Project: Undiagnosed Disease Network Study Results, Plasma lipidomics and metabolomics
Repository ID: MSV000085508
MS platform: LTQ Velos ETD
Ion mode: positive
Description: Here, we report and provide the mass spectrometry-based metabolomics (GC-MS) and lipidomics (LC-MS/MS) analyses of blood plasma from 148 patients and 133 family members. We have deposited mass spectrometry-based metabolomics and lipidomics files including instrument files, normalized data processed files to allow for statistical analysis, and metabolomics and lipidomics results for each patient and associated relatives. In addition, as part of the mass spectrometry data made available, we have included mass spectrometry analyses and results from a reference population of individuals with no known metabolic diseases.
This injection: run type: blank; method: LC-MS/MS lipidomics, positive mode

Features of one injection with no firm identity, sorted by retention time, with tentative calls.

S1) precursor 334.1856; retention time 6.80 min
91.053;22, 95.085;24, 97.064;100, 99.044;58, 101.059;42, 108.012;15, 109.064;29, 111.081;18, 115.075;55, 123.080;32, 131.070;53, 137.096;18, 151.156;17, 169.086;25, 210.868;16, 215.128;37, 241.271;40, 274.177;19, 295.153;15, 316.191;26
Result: Small ions: 95.085 C7H11+. Candidate ion formulas, none certain: C15H28NO7+ (score 0.47, explains 75%).

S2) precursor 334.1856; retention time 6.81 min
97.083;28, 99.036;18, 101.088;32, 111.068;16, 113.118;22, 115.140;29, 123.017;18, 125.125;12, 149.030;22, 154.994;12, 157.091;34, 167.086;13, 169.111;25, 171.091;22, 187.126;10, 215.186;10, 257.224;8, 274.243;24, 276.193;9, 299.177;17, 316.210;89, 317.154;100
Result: Small ions: 171.091 C11H11N2+.

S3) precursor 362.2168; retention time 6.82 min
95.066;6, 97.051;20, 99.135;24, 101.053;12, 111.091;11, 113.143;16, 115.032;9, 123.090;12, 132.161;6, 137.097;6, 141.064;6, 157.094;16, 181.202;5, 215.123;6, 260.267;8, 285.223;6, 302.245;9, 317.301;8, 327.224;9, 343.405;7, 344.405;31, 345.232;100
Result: Ion formula C17H32NO7+; adduct and structure open. A better scan would help confirm this. Some main peaks are unassigned, so the spectrum may be mixed.

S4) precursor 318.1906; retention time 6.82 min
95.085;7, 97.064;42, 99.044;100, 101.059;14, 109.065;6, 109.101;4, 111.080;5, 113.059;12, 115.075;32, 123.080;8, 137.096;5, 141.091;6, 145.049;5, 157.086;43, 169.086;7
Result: Ion C15H28NO6+, likely [M+NH4]+ of C15H24O6; structure open.
Peak formulas, by exact mass: 95.085 C7H11+ | 97.064 C6H9O+ | 99.044 C5H7O2+ | 101.059 C5H9O2+ | 109.065 C7H9O+ | 109.101 C8H13+ | 111.080 C7H11O+ | 113.059 C6H9O2+ | 115.075 C6H11O2+ | 123.080 C8H11O+ | 137.096 C9H13O+ | 141.091 C8H13O2+ | 145.049 C6H9O4+ | 157.086 C8H13O3+ | 169.086 C9H13O3+
Chance of each structure for C15H24O6 [M+NH4]+: 11% CC=COC1C(C2COC(C)(C)O2)OC2OC(C)(C)OC21 | 89% not listed

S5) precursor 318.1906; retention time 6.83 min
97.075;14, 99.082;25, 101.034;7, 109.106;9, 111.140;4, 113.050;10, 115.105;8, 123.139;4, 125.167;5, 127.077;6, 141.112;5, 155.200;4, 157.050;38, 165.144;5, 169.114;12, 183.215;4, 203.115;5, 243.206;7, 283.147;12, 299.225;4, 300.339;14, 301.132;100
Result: Ion formula C15H28NO6+; adduct and structure open. A better scan would help confirm this. Some main peaks are unassigned, so the spectrum may be mixed.

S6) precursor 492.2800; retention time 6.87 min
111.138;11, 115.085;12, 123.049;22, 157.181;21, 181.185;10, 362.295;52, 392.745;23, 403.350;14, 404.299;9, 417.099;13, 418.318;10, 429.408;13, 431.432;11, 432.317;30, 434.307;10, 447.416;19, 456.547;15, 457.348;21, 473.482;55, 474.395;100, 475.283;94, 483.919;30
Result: Ion formula C23H42NO10+; adduct and structure open. A better scan would help confirm this. Some main peaks are unassigned, so the spectrum may be mixed.

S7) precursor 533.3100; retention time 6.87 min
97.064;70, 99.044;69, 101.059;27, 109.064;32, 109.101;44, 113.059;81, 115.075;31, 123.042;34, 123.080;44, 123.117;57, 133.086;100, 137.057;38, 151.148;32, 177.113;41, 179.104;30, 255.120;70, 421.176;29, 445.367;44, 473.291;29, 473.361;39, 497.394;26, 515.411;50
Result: Tentative composition C30H45O8+. A better scan would help confirm this.
Peak formulas, by exact mass: 97.064 C6H9O+ | 99.044 C5H7O2+ | 101.059 C5H9O2+ | 109.064 C7H9O+ | 109.101 C8H13+ | 113.059 C6H9O2+ | 115.075 C6H11O2+ | 123.080 C8H11O+ | 123.117 C9H15+ | 151.148 C11H19+ | 473.291 C28H41O6+

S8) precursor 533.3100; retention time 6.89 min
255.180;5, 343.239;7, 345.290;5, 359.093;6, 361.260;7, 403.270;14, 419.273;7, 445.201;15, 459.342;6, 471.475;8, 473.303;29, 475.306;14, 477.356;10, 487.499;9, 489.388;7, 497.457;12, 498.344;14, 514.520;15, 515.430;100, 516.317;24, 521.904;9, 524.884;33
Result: Tentative composition C30H45O8+. A better scan would help confirm this. Some main peaks are unassigned, so the spectrum may be mixed.

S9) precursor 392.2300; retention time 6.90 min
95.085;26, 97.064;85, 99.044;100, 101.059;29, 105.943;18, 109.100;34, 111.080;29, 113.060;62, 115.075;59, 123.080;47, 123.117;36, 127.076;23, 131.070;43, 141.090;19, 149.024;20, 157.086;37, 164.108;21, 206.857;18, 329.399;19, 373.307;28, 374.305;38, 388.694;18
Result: Tentative composition C18H34NO8+.
Peak formulas, by exact mass: 95.085 C7H11+ | 97.064 C6H9O+ | 99.044 C5H7O2+ | 101.059 C5H9O2+ | 109.100 C8H13+ | 111.080 C7H11O+ | 113.060 C6H9O2+ | 115.075 C6H11O2+ | 123.080 C8H11O+ | 123.117 C9H15+ | 127.076 C7H11O2+ | 131.070 C6H11O3+ | 141.090 C8H13O2+ | 149.024 C8H5O3+ | 157.086 C8H13O3+ | 164.108 C10H14NO+

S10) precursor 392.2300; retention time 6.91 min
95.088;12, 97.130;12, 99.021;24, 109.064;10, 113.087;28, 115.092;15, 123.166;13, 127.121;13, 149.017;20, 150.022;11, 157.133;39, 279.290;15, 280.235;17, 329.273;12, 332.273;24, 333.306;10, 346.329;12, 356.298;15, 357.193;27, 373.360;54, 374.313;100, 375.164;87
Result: Neutral losses: H2O + NH3 to 357.193.

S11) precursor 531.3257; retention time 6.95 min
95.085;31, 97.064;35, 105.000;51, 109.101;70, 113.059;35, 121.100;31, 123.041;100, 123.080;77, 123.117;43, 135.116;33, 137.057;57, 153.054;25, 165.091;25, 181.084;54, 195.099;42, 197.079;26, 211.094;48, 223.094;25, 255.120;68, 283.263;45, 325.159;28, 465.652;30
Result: Small ions: 123.117 C9H15+, 109.101 C8H13+, 95.085 C7H11+.

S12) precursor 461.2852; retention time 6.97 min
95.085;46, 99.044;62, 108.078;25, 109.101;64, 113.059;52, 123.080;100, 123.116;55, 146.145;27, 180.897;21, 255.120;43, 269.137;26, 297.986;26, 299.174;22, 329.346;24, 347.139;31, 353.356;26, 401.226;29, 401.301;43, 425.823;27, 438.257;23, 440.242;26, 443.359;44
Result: Small ions: 123.116 C9H15+, 109.101 C8H13+, 95.085 C7H11+.

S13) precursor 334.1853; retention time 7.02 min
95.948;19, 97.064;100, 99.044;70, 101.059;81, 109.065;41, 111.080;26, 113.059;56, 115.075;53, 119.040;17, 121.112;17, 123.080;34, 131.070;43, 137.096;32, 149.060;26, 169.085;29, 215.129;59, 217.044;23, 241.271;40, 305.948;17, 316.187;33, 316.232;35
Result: Ion C15H28NO7+, likely [M+NH4]+ of C15H24O7; structure open. A better scan would help confirm this.
Peak formulas, by exact mass: 97.064 C6H9O+ | 99.044 C5H7O2+ | 101.059 C5H9O2+ | 109.065 C7H9O+ | 111.080 C7H11O+ | 113.059 C6H9O2+ | 115.075 C6H11O2+ | 123.080 C8H11O+ | 131.070 C6H11O3+ | 137.096 C9H13O+ | 149.060 C9H9O2+ | 169.085 C9H13O3+ | 215.129 C11H19O4+

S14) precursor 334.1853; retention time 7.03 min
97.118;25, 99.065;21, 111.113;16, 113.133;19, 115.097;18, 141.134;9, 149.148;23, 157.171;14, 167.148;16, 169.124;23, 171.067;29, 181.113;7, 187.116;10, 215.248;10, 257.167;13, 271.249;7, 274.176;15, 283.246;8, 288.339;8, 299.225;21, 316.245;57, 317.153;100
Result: Ion formula C15H28NO7+; adduct and structure open. A better scan would help confirm this. Some main peaks are unassigned, so the spectrum may be mixed.

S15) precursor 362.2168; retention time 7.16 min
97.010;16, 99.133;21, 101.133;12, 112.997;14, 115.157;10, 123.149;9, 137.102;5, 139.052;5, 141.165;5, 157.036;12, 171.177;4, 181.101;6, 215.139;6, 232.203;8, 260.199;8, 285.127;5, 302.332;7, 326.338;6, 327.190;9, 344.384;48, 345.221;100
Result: Ion formula C17H32NO7+; adduct and structure open. A better scan would help confirm this. Some main peaks are unassigned, so the spectrum may be mixed.

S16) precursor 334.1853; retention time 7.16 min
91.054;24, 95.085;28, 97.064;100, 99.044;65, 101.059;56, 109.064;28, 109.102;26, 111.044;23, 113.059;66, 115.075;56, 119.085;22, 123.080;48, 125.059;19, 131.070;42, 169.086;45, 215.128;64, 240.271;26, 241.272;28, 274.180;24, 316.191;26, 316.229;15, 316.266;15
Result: Ion C15H28NO7+, likely [M+NH4]+ of C15H24O7; structure open. A better scan would help confirm this.
Peak formulas, by exact mass: 91.054 C7H7+ | 95.085 C7H11+ | 97.064 C6H9O+ | 99.044 C5H7O2+ | 101.059 C5H9O2+ | 109.064 C7H9O+ | 109.102 C8H13+ | 111.044 C6H7O2+ | 113.059 C6H9O2+ | 115.075 C6H11O2+ | 119.085 C9H11+ | 123.080 C8H11O+ | 125.059 C7H9O2+ | 131.070 C6H11O3+ | 169.086 C9H13O3+ | 215.128 C11H19O4+

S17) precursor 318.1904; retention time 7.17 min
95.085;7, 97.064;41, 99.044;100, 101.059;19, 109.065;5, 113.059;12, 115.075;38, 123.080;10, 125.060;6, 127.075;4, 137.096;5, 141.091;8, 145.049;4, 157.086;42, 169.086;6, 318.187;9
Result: Ion C15H28NO6+, likely [M+NH4]+ of C15H24O6; structure open.
Peak formulas, by exact mass: 95.085 C7H11+ | 97.064 C6H9O+ | 99.044 C5H7O2+ | 101.059 C5H9O2+ | 109.065 C7H9O+ | 113.059 C6H9O2+ | 115.075 C6H11O2+ | 123.080 C8H11O+ | 125.060 C7H9O2+ | 127.075 C7H11O2+ | 137.096 C9H13O+ | 141.091 C8H13O2+ | 145.049 C6H9O4+ | 157.086 C8H13O3+ | 169.086 C9H13O3+
Chance of each structure for C15H24O6 [M+NH4]+: 11% CC=COC1C(C2COC(C)(C)O2)OC2OC(C)(C)OC21 | 89% not listed

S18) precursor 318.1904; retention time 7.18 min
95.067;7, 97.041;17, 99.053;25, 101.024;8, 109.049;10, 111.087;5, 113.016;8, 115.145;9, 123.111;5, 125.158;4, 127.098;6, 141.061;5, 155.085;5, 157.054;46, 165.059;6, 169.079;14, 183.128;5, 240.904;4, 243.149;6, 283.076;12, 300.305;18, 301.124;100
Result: Ion formula C15H28NO6+; adduct and structure open. A better scan would help confirm this. Some main peaks are unassigned, so the spectrum may be mixed.

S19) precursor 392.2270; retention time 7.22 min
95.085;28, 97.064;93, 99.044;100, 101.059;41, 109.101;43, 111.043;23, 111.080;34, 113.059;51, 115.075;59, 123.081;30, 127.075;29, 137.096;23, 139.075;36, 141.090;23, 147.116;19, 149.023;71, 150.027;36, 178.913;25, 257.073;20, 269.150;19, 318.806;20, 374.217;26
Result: Tentative composition C18H34NO8+.
Peak formulas, by exact mass: 95.085 C7H11+ | 97.064 C6H9O+ | 99.044 C5H7O2+ | 101.059 C5H9O2+ | 109.101 C8H13+ | 111.043 C6H7O2+ | 111.080 C7H11O+ | 113.059 C6H9O2+ | 115.075 C6H11O2+ | 123.081 C8H11O+ | 127.075 C7H11O2+ | 137.096 C9H13O+ | 139.075 C8H11O2+ | 141.090 C8H13O2+ | 147.116 C11H15+ | 149.023 C8H5O3+ | 374.217 C18H32NO7+

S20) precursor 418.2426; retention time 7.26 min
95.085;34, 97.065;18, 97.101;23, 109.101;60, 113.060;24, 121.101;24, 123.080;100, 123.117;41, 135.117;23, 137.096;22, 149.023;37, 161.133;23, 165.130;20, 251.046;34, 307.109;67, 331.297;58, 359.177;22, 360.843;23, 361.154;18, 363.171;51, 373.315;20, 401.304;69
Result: Small ions: 161.133 C12H17+, 135.117 C10H15+, 123.117 C9H15+, 121.101 C9H13+, 113.060 C6H9O2+, 109.101 C8H13+, 97.101 C7H13+, 97.065 C6H9O+, 95.085 C7H11+.

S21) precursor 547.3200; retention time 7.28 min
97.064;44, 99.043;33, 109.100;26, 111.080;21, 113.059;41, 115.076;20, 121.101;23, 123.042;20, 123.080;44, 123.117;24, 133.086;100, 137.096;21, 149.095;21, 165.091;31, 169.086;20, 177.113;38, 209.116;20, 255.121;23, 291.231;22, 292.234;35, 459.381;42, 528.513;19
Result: Small ions: 123.117 C9H15+, 121.101 C9H13+, 115.076 C6H11O2+. Candidate ion formulas, none certain: C30H47N2O5S+ (score 0.16, explains 94%).

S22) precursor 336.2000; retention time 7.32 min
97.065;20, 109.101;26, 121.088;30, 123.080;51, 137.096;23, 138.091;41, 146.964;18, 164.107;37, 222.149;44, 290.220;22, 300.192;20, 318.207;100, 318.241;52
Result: Small ions: 164.107 C10H14NO+, 109.101 C8H13+.
